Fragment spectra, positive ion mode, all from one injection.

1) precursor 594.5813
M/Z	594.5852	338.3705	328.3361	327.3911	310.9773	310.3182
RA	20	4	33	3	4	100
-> Ion formula C38H76NO3+; adduct and structure open. This scan alone may not settle the call. Much of the strong signal is not assigned to this ion. Retention time: 24.5 min.

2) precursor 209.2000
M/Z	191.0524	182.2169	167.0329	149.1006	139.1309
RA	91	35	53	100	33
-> Reads as siloxane background ion. This scan alone may not settle the call. (p = 0.93). Retention time: 24.7 min.

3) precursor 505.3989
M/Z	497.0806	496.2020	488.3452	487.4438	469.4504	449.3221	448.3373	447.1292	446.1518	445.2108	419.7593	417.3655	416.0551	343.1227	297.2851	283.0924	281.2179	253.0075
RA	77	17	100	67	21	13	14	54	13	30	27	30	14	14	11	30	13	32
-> Ion formula probably C30H53N2O4+. This scan alone may not settle the call. Much of the strong signal is not assigned to this ion. Retention time: 24.8 min.

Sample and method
Acquired on: LTQ Velos ETD
Sample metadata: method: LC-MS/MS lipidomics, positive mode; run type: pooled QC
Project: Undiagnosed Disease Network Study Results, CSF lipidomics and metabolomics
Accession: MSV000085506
